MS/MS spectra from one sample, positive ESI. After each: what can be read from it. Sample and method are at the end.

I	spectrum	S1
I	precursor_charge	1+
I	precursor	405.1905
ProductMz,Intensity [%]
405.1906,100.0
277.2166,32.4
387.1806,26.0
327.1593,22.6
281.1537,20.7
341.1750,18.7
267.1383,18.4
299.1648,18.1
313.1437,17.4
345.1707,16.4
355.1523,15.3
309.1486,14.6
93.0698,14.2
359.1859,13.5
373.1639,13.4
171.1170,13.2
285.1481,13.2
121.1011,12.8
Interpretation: The ion is C22H29O7+. Retention time: 451 s.
Fragment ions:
  93.0698 C7H9+
  121.1011 C9H13+
  171.1170 C13H15+
  267.1383 C18H19O2+
  281.1537 C19H21O2+
  285.1481 C18H21O3+
  299.1648 C19H23O3+
  309.1486 C20H21O3+ loss of C2H8O4
  313.1437 C19H21O4+ loss of C3H8O3
  327.1593 C20H23O4+ loss of C2H6O3
  341.1750 C21H25O4+ loss of CH2O2 + H2O
  345.1707 C20H25O5+ loss of C2H4O2
  359.1859 C21H27O5+ loss of CH2O2
  373.1639 C21H25O6+ loss of CH4O
  387.1806 C22H27O6+ loss of H2O
  405.1906 C22H29O7+ (precursor)

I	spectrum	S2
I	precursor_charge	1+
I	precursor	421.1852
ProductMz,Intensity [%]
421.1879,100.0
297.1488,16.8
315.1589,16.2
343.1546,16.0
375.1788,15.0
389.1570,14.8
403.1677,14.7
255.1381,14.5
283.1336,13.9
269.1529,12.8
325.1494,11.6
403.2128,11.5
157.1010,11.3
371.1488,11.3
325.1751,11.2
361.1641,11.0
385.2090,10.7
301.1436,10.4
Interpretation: C22H29O8+; most likely C22H28O8 as [M+H]+. No structure assigned. Retention time: 462 s.
Fragment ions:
  157.1010 C12H13+
  255.1381 C17H19O2+
  269.1529 C18H21O2+
  283.1336 C18H19O3+
  297.1488 C19H21O3+
  301.1436 C18H21O4+
  315.1589 C19H23O4+
  343.1546 C20H23O5+ loss of C2H6O3
  361.1641 C20H25O6+ loss of C2H4O2
  371.1488 C21H23O6+ loss of CH6O2
  421.1879 C22H29O8+ (precursor)

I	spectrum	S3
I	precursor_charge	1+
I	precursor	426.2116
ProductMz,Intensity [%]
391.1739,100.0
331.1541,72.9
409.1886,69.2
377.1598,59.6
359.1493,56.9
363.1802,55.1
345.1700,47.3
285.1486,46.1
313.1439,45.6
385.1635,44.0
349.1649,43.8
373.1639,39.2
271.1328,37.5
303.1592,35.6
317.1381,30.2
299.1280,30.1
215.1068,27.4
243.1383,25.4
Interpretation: C21H32NO8+; most likely C21H28O8 as [M+NH4]+. No structure assigned. Retention time: 448 s.
Fragment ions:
  215.1068 C14H15O2+
  243.1383 C16H19O2+
  285.1486 C18H21O3+
  299.1280 C18H19O4+
  303.1592 C18H23O4+
  313.1439 C19H21O4+
  317.1381 C18H21O5+
  331.1541 C19H23O5+ loss of C2H9NO3
  345.1700 C20H25O5+ loss of CH7NO3
  349.1649 C19H25O6+ loss of C2H7NO2
  359.1493 C20H23O6+ loss of CH9NO2
  363.1802 C20H27O6+ loss of CH5NO2
  373.1639 C21H25O6+ loss of 2 H2O + NH3
  377.1598 C20H25O7+ loss of CH7NO

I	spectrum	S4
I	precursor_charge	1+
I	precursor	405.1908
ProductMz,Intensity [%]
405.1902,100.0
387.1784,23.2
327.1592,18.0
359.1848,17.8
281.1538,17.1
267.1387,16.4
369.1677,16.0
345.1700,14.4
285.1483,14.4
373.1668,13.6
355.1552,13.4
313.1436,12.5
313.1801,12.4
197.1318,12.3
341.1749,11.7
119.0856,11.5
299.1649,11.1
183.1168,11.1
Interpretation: C22H29O7+; most likely C22H28O7 as [M+H]+. No structure assigned. Retention time: 463 s.
Fragment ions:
  119.0856 C9H11+
  183.1168 C14H15+
  197.1318 C15H17+
  267.1387 C18H19O2+
  281.1538 C19H21O2+
  285.1483 C18H21O3+
  299.1649 C19H23O3+
  313.1436 C19H21O4+ loss of C3H8O3
  313.1801 C20H25O3+ loss of C2H4O4
  327.1592 C20H23O4+ loss of C2H6O3
  341.1749 C21H25O4+ loss of CH2O2 + H2O
  345.1700 C20H25O5+ loss of C2H4O2
  359.1848 C21H27O5+ loss of CH2O2
  405.1902 C22H29O7+ (precursor)

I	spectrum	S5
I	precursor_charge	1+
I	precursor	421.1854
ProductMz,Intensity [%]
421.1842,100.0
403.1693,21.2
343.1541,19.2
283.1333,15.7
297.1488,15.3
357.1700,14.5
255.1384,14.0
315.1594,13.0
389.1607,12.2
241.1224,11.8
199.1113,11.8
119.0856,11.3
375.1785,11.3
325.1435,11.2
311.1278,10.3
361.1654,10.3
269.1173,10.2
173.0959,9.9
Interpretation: C22H29O8+; most likely C22H28O8 as [M+H]+. No structure assigned. Retention time: 450 s.
Fragment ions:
  119.0856 C9H11+
  173.0959 C12H13O+
  199.1113 C14H15O+
  241.1224 C16H17O2+
  255.1384 C17H19O2+
  269.1173 C17H17O3+
  283.1333 C18H19O3+
  297.1488 C19H21O3+
  311.1278 C19H19O4+
  315.1594 C19H23O4+
  325.1435 C20H21O4+ loss of C2H8O4
  343.1541 C20H23O5+ loss of C2H6O3
  357.1700 C21H25O5+ loss of CH2O2 + H2O
  361.1654 C20H25O6+ loss of C2H4O2
  421.1842 C22H29O8+ (precursor)

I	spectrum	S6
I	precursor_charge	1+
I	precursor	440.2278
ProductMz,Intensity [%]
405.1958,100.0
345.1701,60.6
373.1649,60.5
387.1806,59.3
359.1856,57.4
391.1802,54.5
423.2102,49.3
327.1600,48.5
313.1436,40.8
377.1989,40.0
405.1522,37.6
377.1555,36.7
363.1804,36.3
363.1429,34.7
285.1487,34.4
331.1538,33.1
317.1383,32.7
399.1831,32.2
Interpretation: C22H34NO8+; most likely C22H30O8 as [M+NH4]+. No structure assigned. Retention time: 451 s.
Fragment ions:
  313.1436 C19H21O4+
  327.1600 C20H23O4+
  331.1538 C19H23O5+
  345.1701 C20H25O5+ loss of C2H9NO3
  359.1856 C21H27O5+ loss of CH7NO3
  363.1429 C19H23O7+ loss of C3H11NO
  363.1804 C20H27O6+ loss of C2H7NO2
  373.1649 C21H25O6+ loss of CH9NO2
  387.1806 C22H27O6+ loss of 2 H2O + NH3

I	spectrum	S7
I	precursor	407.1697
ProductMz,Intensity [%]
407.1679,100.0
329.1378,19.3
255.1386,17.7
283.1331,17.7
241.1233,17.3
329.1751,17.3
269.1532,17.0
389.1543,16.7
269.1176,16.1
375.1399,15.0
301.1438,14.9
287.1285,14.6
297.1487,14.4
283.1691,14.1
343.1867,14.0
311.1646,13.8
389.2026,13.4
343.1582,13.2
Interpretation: C21H27O8+; most likely C21H26O8 as [M+H]+. No structure assigned. Retention time: 442 s.
Fragment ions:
  255.1386 C17H19O2+
  269.1176 C17H17O3+
  269.1532 C18H21O2+
  283.1331 C18H19O3+
  283.1691 C19H23O2+
  287.1285 C17H19O4+
  297.1487 C19H21O3+
  301.1438 C18H21O4+
  311.1646 C20H23O3+ loss of CH4O5
  329.1378 C19H21O5+ loss of C2H6O3
  329.1751 C20H25O4+ loss of CH2O4
  407.1679 C21H27O8+ (precursor)

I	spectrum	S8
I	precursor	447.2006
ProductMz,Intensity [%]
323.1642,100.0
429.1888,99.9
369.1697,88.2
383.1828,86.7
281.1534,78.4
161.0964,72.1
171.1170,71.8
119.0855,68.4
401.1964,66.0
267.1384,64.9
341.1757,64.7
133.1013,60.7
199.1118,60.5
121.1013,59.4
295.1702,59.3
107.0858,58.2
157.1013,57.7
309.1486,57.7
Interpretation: C24H31O8+; most likely C24H30O8 as [M+H]+. No structure assigned. Retention time: 443 s.
Fragment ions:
  107.0858 C8H11+
  119.0855 C9H11+
  121.1013 C9H13+
  133.1013 C10H13+
  157.1013 C12H13+
  161.0964 C11H13O+
  171.1170 C13H15+
  199.1118 C14H15O+
  267.1384 C18H19O2+
  281.1534 C19H21O2+
  295.1702 C20H23O2+
  309.1486 C20H21O3+
  323.1642 C21H23O3+
  341.1757 C21H25O4+
  369.1697 C22H25O5+ loss of C2H6O3
  401.1964 C23H29O6+ loss of CH2O2

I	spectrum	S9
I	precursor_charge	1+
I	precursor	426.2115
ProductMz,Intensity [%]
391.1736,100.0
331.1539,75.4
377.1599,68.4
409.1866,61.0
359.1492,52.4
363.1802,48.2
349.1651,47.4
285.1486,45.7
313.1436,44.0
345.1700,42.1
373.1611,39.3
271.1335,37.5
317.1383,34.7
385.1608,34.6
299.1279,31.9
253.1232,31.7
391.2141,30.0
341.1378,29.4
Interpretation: C21H32NO8+; most likely C21H28O8 as [M+NH4]+. No structure assigned. Retention time: 461 s.
Fragment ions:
  285.1486 C18H21O3+
  299.1279 C18H19O4+
  313.1436 C19H21O4+
  317.1383 C18H21O5+
  331.1539 C19H23O5+ loss of C2H9NO3
  341.1378 C20H21O5+ loss of CH11NO3
  345.1700 C20H25O5+ loss of CH7NO3
  349.1651 C19H25O6+ loss of C2H7NO2
  359.1492 C20H23O6+ loss of CH9NO2
  363.1802 C20H27O6+ loss of CH5NO2
  377.1599 C20H25O7+ loss of CH7NO
  409.1866 C21H29O8+ loss of NH3

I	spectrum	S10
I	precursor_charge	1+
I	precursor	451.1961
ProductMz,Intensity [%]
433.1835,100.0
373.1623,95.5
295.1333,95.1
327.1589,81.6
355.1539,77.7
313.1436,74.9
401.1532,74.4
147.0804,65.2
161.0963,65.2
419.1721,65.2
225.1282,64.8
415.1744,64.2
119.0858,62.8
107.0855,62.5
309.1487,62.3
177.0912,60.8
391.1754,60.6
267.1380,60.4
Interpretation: Ion formula probably C23H31O9+. Retention time: 438 s.
Fragment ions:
  107.0855 C8H11+
  119.0858 C9H11+
  147.0804 C10H11O+
  161.0963 C11H13O+
  177.0912 C11H13O2+
  225.1282 C16H17O+
  267.1380 C18H19O2+
  309.1487 C20H21O3+
  313.1436 C19H21O4+
  327.1589 C20H23O4+
  355.1539 C21H23O5+ loss of C2H8O4
  391.1754 C21H27O7+ loss of C2H4O2
  415.1744 C23H27O7+ loss of 2 H2O

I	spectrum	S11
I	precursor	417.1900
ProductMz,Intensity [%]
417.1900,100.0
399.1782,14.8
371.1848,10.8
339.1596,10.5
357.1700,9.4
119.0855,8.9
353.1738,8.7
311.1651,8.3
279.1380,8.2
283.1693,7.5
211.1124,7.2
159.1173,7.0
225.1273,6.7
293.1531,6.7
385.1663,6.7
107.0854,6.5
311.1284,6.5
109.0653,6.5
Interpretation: The ion is C23H29O7+. Retention time: 455 s.
Fragment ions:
  107.0854 C8H11+
  109.0653 C7H9O+
  119.0855 C9H11+
  159.1173 C12H15+
  211.1124 C15H15O+
  225.1273 C16H17O+
  279.1380 C19H19O2+
  283.1693 C19H23O2+
  293.1531 C20H21O2+
  311.1284 C19H19O4+
  311.1651 C20H23O3+
  339.1596 C21H23O4+ loss of C2H6O3
  353.1738 C22H25O4+ loss of CH2O2 + H2O
  357.1700 C21H25O5+ loss of C2H4O2
  371.1848 C22H27O5+ loss of CH2O2
  417.1900 C23H29O7+ (precursor)

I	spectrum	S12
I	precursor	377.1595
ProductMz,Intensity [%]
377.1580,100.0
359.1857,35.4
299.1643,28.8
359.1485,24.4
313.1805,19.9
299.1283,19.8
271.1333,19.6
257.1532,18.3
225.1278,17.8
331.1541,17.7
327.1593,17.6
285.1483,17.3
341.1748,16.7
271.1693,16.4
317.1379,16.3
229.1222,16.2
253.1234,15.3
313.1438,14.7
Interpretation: The ion is C20H25O7+. May be an in-source fragment. Retention time: 433 s.
Fragment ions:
  225.1278 C16H17O+
  229.1222 C15H17O2+
  257.1532 C17H21O2+
  271.1333 C17H19O3+
  271.1693 C18H23O2+
  285.1483 C18H21O3+ loss of C2H4O4
  299.1283 C18H19O4+ loss of C2H6O3
  299.1643 C19H23O3+ loss of CH2O4
  313.1438 C19H21O4+ loss of CH2O2 + H2O
  317.1379 C18H21O5+ loss of C2H4O2
  331.1541 C19H23O5+ loss of CH2O2
  359.1485 C20H23O6+ loss of H2O
  377.1580 C20H25O7+ (precursor)

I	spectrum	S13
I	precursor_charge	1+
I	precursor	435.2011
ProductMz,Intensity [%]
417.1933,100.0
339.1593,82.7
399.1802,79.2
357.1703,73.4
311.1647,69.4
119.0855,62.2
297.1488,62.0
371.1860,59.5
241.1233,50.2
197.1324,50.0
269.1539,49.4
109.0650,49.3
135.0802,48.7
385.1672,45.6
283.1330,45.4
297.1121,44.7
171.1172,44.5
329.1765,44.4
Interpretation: C23H31O8+; most likely C23H30O8 as [M+H]+. No structure assigned. Retention time: 436 s.
Fragment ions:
  109.0650 C7H9O+
  119.0855 C9H11+
  135.0802 C9H11O+
  171.1172 C13H15+
  197.1324 C15H17+
  241.1233 C16H17O2+
  269.1539 C18H21O2+
  283.1330 C18H19O3+
  297.1488 C19H21O3+
  311.1647 C20H23O3+
  339.1593 C21H23O4+ loss of C2H8O4
  357.1703 C21H25O5+ loss of C2H6O3
  371.1860 C22H27O5+ loss of CH2O2 + H2O
  399.1802 C23H27O6+ loss of 2 H2O

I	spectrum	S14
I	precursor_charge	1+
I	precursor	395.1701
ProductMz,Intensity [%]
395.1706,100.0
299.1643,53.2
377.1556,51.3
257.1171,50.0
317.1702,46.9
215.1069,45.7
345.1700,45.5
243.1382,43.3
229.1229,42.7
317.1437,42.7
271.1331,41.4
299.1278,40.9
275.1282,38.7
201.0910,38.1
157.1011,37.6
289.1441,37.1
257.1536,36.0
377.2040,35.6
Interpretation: C20H27O8+; most likely C20H26O8 as [M+H]+. No structure assigned. Retention time: 451 s.
Fragment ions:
  157.1011 C12H13+
  201.0910 C13H13O2+
  215.1069 C14H15O2+
  229.1229 C15H17O2+
  243.1382 C16H19O2+
  257.1171 C16H17O3+
  257.1536 C17H21O2+
  271.1331 C17H19O3+
  275.1282 C16H19O4+
  289.1441 C17H21O4+
  299.1278 C18H19O4+ loss of C2H8O4
  299.1643 C19H23O3+ loss of CH4O5
  395.1706 C20H27O8+ (precursor)

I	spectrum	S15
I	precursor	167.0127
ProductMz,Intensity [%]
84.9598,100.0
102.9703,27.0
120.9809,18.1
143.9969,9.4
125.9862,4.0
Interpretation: Reads as inorganic or metal-containing ion. Retention time: 451 s.

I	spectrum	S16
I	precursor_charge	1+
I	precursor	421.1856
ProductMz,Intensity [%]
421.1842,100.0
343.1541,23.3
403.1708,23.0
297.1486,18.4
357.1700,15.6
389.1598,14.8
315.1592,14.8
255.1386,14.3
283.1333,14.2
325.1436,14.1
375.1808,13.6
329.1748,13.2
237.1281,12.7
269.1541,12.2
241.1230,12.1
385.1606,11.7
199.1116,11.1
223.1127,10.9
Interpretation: C22H29O8+; most likely C22H28O8 as [M+H]+. No structure assigned. Retention time: 437 s.
Fragment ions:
  199.1116 C14H15O+
  223.1127 C16H15O+
  237.1281 C17H17O+
  241.1230 C16H17O2+
  255.1386 C17H19O2+
  269.1541 C18H21O2+
  283.1333 C18H19O3+
  297.1486 C19H21O3+
  315.1592 C19H23O4+
  325.1436 C20H21O4+ loss of C2H8O4
  329.1748 C20H25O4+ loss of C2H4O4
  343.1541 C20H23O5+ loss of C2H6O3
  357.1700 C21H25O5+ loss of CH2O2 + H2O
  375.1808 C21H27O6+ loss of CH2O2
  389.1598 C21H25O7+ loss of CH4O
  421.1842 C22H29O8+ (precursor)

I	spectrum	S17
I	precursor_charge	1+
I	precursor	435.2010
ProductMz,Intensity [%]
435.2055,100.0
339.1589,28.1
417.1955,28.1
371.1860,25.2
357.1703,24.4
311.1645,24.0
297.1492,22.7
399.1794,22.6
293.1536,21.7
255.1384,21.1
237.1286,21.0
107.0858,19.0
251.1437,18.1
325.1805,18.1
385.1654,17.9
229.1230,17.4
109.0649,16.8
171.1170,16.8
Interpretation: C23H31O8+; most likely C23H30O8 as [M+H]+. No structure assigned. Retention time: 442 s.
Fragment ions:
  107.0858 C8H11+
  109.0649 C7H9O+
  171.1170 C13H15+
  229.1230 C15H17O2+
  251.1437 C18H19O+
  255.1384 C17H19O2+
  293.1536 C20H21O2+
  297.1492 C19H21O3+
  311.1645 C20H23O3+
  325.1805 C21H25O3+
  339.1589 C21H23O4+ loss of C2H8O4
  357.1703 C21H25O5+ loss of C2H6O3
  371.1860 C22H27O5+ loss of CH2O2 + H2O
  385.1654 C22H25O6+ loss of CH6O2
  399.1794 C23H27O6+ loss of 2 H2O
  435.2055 C23H31O8+ (precursor)

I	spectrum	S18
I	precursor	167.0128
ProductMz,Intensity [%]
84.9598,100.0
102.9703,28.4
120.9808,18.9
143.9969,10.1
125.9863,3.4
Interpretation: Reads as inorganic or metal-containing ion. Retention time: 464 s.

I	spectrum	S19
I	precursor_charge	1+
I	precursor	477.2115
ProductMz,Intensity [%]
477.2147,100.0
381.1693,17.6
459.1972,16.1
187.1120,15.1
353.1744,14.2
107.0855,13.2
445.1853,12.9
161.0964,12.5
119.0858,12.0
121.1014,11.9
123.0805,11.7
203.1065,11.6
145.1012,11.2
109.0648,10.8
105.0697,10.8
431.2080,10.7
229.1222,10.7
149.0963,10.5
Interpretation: C25H33O9+; most likely C25H32O9 as [M+H]+. No structure assigned. Retention time: 459 s.
Fragment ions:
  105.0697 C8H9+
  107.0855 C8H11+
  109.0648 C7H9O+
  119.0858 C9H11+
  121.1014 C9H13+
  123.0805 C8H11O+
  145.1012 C11H13+
  149.0963 C10H13O+
  161.0964 C11H13O+
  187.1120 C13H15O+
  203.1065 C13H15O2+
  229.1222 C15H17O2+
  353.1744 C22H25O4+
  381.1693 C23H25O5+ loss of C2H8O4
  445.1853 C24H29O8+ loss of CH4O
  477.2147 C25H33O9+ (precursor)

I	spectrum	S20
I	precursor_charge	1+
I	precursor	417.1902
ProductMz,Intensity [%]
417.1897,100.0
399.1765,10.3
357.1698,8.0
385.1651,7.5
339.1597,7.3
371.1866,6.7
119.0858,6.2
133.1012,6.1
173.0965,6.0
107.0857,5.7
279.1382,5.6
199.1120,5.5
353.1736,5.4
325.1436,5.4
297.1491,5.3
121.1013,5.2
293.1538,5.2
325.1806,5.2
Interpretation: The ion is C23H29O7+. Retention time: 464 s.
Fragment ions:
  107.0857 C8H11+
  119.0858 C9H11+
  121.1013 C9H13+
  133.1012 C10H13+
  173.0965 C12H13O+
  199.1120 C14H15O+
  279.1382 C19H19O2+
  293.1538 C20H21O2+
  297.1491 C19H21O3+
  325.1436 C20H21O4+ loss of C3H8O3
  325.1806 C21H25O3+ loss of C2H4O4
  339.1597 C21H23O4+ loss of C2H6O3
  357.1698 C21H25O5+ loss of C2H4O2
  385.1651 C22H25O6+ loss of CH4O
  417.1897 C23H29O7+ (precursor)

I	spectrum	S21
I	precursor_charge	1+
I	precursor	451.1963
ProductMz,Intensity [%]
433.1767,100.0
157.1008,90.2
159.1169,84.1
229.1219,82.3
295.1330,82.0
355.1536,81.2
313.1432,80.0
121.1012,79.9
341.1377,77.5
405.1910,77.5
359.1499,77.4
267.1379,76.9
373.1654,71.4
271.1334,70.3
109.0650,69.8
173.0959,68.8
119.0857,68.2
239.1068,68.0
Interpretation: Ion formula probably C23H31O9+. Retention time: 452 s.
Fragment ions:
  109.0650 C7H9O+
  119.0857 C9H11+
  121.1012 C9H13+
  157.1008 C12H13+
  159.1169 C12H15+
  173.0959 C12H13O+
  229.1219 C15H17O2+
  239.1068 C16H15O2+
  267.1379 C18H19O2+
  271.1334 C17H19O3+
  313.1432 C19H21O4+
  341.1377 C20H21O5+
  355.1536 C21H23O5+ loss of C2H8O4
  359.1499 C20H23O6+ loss of C3H8O3
  373.1654 C21H25O6+ loss of C2H6O3
  405.1910 C22H29O7+ loss of CH2O2

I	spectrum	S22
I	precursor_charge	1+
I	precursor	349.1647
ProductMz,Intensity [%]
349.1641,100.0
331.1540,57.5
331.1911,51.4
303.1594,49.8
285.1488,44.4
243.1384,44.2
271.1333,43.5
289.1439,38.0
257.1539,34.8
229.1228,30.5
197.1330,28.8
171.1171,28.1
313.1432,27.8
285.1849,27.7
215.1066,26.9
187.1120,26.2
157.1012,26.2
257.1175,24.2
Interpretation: C19H25O6+; most likely C19H24O6 as [M+H]+. No structure assigned. Retention time: 438 s.
Fragment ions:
  157.1012 C12H13+
  171.1171 C13H15+
  187.1120 C13H15O+
  197.1330 C15H17+
  215.1066 C14H15O2+
  229.1228 C15H17O2+
  243.1384 C16H19O2+
  257.1175 C16H17O3+ loss of C3H8O3
  257.1539 C17H21O2+ loss of C2H4O4
  271.1333 C17H19O3+ loss of C2H6O3
  285.1488 C18H21O3+ loss of CH2O2 + H2O
  289.1439 C17H21O4+ loss of C2H4O2
  303.1594 C18H23O4+ loss of CH2O2
  313.1432 C19H21O4+ loss of 2 H2O
  331.1540 C19H23O5+ loss of H2O
  349.1641 C19H25O6+ (precursor)

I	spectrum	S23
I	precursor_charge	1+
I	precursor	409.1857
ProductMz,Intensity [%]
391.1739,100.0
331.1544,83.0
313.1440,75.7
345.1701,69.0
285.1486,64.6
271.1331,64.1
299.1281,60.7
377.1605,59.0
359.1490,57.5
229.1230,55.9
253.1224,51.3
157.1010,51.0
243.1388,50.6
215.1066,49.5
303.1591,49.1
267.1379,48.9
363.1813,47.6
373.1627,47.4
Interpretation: C21H29O8+; most likely C21H28O8 as [M+H]+. No structure assigned. Retention time: 435 s.
Fragment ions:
  157.1010 C12H13+
  215.1066 C14H15O2+
  229.1230 C15H17O2+
  243.1388 C16H19O2+
  267.1379 C18H19O2+
  271.1331 C17H19O3+
  285.1486 C18H21O3+
  299.1281 C18H19O4+
  303.1591 C18H23O4+
  313.1440 C19H21O4+ loss of C2H8O4
  331.1544 C19H23O5+ loss of C2H6O3
  345.1701 C20H25O5+ loss of CH2O2 + H2O
  359.1490 C20H23O6+ loss of CH6O2
  363.1813 C20H27O6+ loss of CH2O2
  377.1605 C20H25O7+ loss of CH4O

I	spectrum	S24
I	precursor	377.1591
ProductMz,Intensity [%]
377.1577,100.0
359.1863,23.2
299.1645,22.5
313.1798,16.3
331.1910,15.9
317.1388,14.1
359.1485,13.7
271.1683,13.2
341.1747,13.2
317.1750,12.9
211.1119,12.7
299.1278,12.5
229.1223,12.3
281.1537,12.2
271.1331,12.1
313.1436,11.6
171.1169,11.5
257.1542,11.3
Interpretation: The ion is C20H25O7+. May be an in-source fragment. Retention time: 458 s.
Fragment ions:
  171.1169 C13H15+
  211.1119 C15H15O+
  229.1223 C15H17O2+
  257.1542 C17H21O2+
  271.1331 C17H19O3+
  271.1683 C18H23O2+
  281.1537 C19H21O2+ loss of CH4O5
  299.1278 C18H19O4+ loss of C2H6O3
  299.1645 C19H23O3+ loss of CH2O4
  313.1436 C19H21O4+ loss of CH2O2 + H2O
  317.1388 C18H21O5+ loss of C2H4O2
  359.1485 C20H23O6+ loss of H2O
  377.1577 C20H25O7+ (precursor)

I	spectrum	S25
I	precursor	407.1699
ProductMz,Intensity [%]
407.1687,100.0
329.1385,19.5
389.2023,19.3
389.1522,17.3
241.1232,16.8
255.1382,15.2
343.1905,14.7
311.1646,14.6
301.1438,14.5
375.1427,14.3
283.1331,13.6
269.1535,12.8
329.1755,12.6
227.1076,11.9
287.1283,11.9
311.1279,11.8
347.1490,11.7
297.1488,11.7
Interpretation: C21H27O8+; most likely C21H26O8 as [M+H]+. No structure assigned. Retention time: 436 s.
Fragment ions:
  227.1076 C15H15O2+
  241.1232 C16H17O2+
  255.1382 C17H19O2+
  269.1535 C18H21O2+
  283.1331 C18H19O3+
  287.1283 C17H19O4+
  297.1488 C19H21O3+
  301.1438 C18H21O4+
  311.1279 C19H19O4+ loss of C2H8O4
  311.1646 C20H23O3+ loss of CH4O5
  329.1385 C19H21O5+ loss of C2H6O3
  329.1755 C20H25O4+ loss of CH2O4
  347.1490 C19H23O6+ loss of C2H4O2
  375.1427 C20H23O7+ loss of CH4O
  407.1687 C21H27O8+ (precursor)

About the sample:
Source given for the study: environmental samples
Acquired on: Q Exactive
Study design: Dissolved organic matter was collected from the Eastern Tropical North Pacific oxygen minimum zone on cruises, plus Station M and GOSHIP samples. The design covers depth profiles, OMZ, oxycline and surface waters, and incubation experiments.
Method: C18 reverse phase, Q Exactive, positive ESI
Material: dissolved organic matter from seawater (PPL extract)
Extract: solid phase extraction (PPL), methanol
Data set: Lab ETNP 2017 and 2018
Repository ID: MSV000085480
